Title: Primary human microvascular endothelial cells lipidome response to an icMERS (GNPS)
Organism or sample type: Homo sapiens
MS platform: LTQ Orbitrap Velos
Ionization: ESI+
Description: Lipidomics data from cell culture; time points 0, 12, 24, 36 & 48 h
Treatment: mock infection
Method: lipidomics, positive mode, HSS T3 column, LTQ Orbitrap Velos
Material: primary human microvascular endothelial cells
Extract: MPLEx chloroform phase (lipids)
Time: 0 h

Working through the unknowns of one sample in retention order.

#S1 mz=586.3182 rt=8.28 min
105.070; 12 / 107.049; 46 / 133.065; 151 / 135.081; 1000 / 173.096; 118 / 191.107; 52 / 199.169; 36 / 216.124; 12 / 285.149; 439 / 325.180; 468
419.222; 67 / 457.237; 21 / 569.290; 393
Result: [M+NH4]+ of C36H40O6; a weak lead is CC(C)(c1ccc(O)cc1)c1ccc(OCC(O)COc2ccc(C(C)(C)c3ccc(OCC4CO4)cc3)cc2)cc1 or something close to it. Likely class: Benzene and substituted derivatives.
Ranked candidates for C36H40O6 [M+NH4]+: CC(C)(c1ccc(O)cc1)c1ccc(OCC(O)COc2ccc(C(C)(C)c3ccc(OCC4CO4)cc3)cc2)cc1: 0.39 | CC1(C)c2ccc(cc2)OCC(O)COc2ccc(cc2)C(C)(C)c2ccc(cc2)OCC(O)COc2ccc1cc2: 0.32 | something else: 0.29

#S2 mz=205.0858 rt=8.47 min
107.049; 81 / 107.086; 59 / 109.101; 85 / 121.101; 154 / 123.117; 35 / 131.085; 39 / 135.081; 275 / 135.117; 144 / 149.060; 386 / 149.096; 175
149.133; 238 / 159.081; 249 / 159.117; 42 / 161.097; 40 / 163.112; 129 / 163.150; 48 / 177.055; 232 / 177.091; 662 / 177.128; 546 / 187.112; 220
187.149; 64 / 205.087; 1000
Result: Tentative composition C12H13O3+.

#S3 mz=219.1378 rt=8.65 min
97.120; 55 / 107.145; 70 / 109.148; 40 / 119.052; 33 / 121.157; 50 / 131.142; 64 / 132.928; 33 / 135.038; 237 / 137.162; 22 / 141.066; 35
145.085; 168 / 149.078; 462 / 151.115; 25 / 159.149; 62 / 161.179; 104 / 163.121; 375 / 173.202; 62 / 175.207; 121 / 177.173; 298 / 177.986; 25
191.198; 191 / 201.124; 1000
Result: Ion formula C14H19O2+; adduct and structure open. A better scan would help confirm this. Some main peaks are unassigned, so the spectrum may be mixed.

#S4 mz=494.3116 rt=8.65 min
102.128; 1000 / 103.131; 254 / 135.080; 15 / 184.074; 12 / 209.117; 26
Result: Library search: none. Candidate ion formulas, none certain: C27H44NO7+ (score 0.39, explains 68%). By mass alone: 102.128 C6H16N+.

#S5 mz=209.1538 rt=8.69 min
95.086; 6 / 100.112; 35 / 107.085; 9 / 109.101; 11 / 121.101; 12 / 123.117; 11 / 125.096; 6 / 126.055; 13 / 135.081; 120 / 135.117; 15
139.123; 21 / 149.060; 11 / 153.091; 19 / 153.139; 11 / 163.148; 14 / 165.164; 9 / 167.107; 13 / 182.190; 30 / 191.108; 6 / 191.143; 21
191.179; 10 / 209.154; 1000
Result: C13H21O2+; most likely C13H20O2 as [M+H]+. No structure assigned.

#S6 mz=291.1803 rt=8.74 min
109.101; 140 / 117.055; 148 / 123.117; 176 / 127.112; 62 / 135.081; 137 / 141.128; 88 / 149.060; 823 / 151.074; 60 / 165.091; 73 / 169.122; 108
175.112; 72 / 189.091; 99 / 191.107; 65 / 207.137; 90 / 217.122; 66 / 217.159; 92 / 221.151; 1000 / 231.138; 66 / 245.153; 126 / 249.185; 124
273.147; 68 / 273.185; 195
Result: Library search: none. No formula scored well. By mass alone: 169.122 C10H17O2+, 141.128 C9H17O+, 123.117 C9H15+, 117.055 C5H9O3+, 109.101 C8H13+.

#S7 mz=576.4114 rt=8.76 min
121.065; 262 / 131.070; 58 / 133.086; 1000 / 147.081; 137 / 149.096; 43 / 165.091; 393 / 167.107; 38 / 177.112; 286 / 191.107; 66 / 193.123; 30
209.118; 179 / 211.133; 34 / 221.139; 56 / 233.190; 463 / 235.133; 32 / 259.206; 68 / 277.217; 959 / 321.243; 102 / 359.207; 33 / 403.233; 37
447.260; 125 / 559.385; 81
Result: Peaks explained: 277.217 C18H29O2+, 233.190 C16H25O+, 177.112 C8H17O4+, 165.091 C10H13O2+, 133.086 C6H13O3+, 121.065 C8H9O+. Tentatively Anapoe-X-114, CC(C)(C)CC(C)(C)c1ccc(OCCOCCOCCOCCOCCOCCOCCOCCO)cc1 (C30H54O9, [M+NH4]+). Likely class: Benzene and substituted derivatives.
Ranked candidates for C30H54O9 [M+NH4]+: Anapoe-X-114, CC(C)(C)CC(C)(C)c1ccc(OCCOCCOCCOCCOCCOCCOCCOCCO)cc1: 0.61 | something else: 0.39

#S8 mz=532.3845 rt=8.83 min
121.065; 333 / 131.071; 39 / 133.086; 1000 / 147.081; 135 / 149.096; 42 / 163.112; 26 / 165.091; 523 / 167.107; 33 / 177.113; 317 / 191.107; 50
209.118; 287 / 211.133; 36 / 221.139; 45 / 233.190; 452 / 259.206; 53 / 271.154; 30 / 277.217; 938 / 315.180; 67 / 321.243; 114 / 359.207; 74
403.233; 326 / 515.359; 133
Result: [M+NH4]+ of C28H50O8, probably CC(C)(C)CC(C)(C)c1ccc(OCCOCCOCCOCCOCCOCCOCCO)cc1. Likely class: Benzene and substituted derivatives.
Ranked candidates for C28H50O8 [M+NH4]+: CC(C)(C)CC(C)(C)c1ccc(OCCOCCOCCOCCOCCOCCOCCO)cc1: 0.74 | something else: 0.26

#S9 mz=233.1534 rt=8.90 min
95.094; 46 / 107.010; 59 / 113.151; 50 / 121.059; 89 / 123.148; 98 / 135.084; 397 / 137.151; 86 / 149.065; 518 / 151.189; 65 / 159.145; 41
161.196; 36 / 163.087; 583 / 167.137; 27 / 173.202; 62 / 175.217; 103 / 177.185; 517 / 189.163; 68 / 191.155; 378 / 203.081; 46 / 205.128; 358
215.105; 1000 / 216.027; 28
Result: Ion formula C15H21O2+; adduct and structure open. A better scan would help confirm this. Some main peaks are unassigned, so the spectrum may be mixed.

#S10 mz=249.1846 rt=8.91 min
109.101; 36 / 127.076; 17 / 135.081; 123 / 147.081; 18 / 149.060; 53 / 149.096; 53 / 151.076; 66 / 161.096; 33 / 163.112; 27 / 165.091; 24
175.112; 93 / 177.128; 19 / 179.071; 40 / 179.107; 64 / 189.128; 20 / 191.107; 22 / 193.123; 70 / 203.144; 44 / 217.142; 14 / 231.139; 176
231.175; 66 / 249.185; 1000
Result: Peaks explained: 193.123 C12H17O2+, 175.112 C12H15O+, 135.081 C9H11O+. C16H25O2+; most likely C16H24O2 as [M+H]+. No structure assigned.

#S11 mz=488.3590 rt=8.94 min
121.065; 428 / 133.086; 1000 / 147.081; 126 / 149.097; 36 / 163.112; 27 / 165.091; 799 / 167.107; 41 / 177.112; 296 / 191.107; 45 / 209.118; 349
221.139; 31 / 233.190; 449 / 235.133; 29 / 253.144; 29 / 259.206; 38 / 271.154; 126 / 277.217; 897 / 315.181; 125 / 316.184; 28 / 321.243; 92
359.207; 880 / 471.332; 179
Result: [M+NH4]+ of C26H46O7, probably CC(C)(C)CC(C)(C)c1ccc(OCCOCCOCCOCCOCCOCCO)cc1. Likely class: Benzene and substituted derivatives.
Ranked candidates for C26H46O7 [M+NH4]+: CC(C)(C)CC(C)(C)c1ccc(OCCOCCOCCOCCOCCOCCO)cc1: 0.73 | something else: 0.27

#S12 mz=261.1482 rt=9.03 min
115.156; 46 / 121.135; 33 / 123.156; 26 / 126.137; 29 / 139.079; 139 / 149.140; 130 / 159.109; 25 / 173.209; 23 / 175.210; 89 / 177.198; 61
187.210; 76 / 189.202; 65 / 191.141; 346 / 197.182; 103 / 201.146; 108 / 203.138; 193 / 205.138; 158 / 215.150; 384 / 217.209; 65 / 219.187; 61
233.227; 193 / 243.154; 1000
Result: Ion formula C16H21O3+; adduct and structure open. A better scan would help confirm this. Some main peaks are unassigned, so the spectrum may be mixed.

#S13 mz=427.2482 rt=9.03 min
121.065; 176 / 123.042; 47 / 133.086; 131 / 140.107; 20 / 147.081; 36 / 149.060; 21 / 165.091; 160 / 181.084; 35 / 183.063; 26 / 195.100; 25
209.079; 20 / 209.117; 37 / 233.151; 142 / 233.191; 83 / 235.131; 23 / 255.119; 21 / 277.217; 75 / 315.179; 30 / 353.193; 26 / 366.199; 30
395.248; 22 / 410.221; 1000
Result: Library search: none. No formula scored well. Losses from the precursor: NH3 to 410.221. By mass alone: 133.086 C6H13O3+, 121.065 C8H9O+.

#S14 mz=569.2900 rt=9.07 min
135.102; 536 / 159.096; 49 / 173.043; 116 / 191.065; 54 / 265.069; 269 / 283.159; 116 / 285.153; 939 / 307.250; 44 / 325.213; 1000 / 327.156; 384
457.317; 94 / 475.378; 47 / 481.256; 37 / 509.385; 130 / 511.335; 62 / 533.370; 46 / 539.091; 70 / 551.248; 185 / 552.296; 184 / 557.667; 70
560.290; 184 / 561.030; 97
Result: Tentative composition C36H41O6+. A better scan would help confirm this. Some main peaks are unassigned, so the spectrum may be mixed.

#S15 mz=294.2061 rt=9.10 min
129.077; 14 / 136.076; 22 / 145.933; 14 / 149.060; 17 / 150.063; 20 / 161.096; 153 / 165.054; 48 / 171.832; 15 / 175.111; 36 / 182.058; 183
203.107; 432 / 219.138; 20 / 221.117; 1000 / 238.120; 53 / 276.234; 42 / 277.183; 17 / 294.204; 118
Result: C17H28NO3+; most likely C17H24O3 as [M+NH4]+. No structure assigned. Likely class: Benzene and substituted derivatives.

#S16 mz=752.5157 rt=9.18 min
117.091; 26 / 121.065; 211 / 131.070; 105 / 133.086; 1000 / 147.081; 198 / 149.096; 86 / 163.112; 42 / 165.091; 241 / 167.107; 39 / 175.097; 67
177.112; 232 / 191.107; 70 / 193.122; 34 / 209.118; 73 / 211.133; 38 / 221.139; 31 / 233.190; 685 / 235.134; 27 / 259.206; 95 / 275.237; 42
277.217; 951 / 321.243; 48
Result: Main product ions: 277.217 C18H29O2+, 233.190 C16H25O+, 133.086 C6H13O3+. [M+NH4]+ of C38H70O13; a weak lead is CC(C)(C)CC(C)(C)c1ccc(OCCOCCOCCOCCOCCOCCOCCOCCOCCOCCOCCOCCO)cc1 or something close to it.
Ranked candidates for C38H70O13 [M+NH4]+: CC(C)(C)CC(C)(C)c1ccc(OCCOCCOCCOCCOCCOCCOCCOCCOCCOCCOCCOCCO)cc1: 0.25 | CCCCCCCCc1ccc(OCCOCCOCCOCCOCCOCCOCCOCCOCCOCCOCCOCCO)cc1: 0.17 | something else: 0.58

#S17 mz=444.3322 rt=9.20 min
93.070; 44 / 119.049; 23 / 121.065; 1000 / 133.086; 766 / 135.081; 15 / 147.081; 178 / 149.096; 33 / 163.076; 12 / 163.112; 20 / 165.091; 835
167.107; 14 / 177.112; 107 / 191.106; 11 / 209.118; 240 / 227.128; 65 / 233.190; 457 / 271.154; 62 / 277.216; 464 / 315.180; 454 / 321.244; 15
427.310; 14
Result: Fragments: 315.180 C16H27O6+, 233.190 C16H25O+, 209.118 C12H17O3+, 165.091 C10H13O2+, 147.081 C10H11O+, 121.065 C8H9O+. [M+NH4]+ of C24H42O6, probably CC(C)(C)CC(C)(C)c1ccc(OCCOCCOCCOCCOCCO)cc1. Likely class: Benzene and substituted derivatives.
Ranked candidates for C24H42O6 [M+NH4]+: CC(C)(C)CC(C)(C)c1ccc(OCCOCCOCCOCCOCCO)cc1: 0.71 | CCCCCC(C)(C)c1ccc(OCCOCCOCCOCCOCCO)cc1: 0.04 | something else: 0.25

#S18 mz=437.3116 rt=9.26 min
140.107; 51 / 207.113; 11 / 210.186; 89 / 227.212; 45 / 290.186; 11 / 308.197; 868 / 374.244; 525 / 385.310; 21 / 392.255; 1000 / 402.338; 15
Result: Peaks explained: 392.255 C21H34N3O4+, 308.197 C16H26N3O3+. Tentative composition C23H41N4O4+.

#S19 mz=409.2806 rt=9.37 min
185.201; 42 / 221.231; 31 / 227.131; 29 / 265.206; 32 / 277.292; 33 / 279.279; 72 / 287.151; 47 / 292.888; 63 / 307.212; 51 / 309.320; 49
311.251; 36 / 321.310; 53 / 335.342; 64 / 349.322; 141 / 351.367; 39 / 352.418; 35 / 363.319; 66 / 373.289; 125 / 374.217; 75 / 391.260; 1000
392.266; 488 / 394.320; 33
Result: Tentative composition C21H37N4O4+. Another ion of the same compound would help confirm this. Some main peaks are unassigned, so the spectrum may be mixed.

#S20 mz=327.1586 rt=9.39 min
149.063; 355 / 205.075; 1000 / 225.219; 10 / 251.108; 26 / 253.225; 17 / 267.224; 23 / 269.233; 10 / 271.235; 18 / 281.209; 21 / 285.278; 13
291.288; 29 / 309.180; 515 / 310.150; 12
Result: Ion formula C20H23O4+; adduct and structure open. A better scan would help confirm this. Some main peaks are unassigned, so the spectrum may be mixed.

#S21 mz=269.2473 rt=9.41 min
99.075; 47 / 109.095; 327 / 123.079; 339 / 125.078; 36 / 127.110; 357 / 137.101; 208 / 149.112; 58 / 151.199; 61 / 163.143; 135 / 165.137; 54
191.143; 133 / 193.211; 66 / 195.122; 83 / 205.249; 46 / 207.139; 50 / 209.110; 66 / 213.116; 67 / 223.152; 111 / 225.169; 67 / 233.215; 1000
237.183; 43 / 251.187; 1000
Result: Tentative composition C17H33O2+. A better scan would help confirm this. Some main peaks are unassigned, so the spectrum may be mixed.

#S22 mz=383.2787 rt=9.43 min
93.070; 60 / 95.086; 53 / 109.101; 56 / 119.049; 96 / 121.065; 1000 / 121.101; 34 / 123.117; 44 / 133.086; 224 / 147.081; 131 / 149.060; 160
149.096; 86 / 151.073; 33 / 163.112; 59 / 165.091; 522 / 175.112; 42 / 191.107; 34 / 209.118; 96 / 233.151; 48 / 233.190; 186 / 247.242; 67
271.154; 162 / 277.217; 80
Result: [M+H]+ of C22H38O5, probably Triton X-45(n=4), CC(C)(C)CC(C)(C)c1ccc(OCCOCCOCCOCCO)cc1. Likely class: Benzene and substituted derivatives.
Ranked candidates for C22H38O5 [M+H]+: Triton X-45(n=4), CC(C)(C)CC(C)(C)c1ccc(OCCOCCOCCOCCO)cc1: 0.74 | something else: 0.26
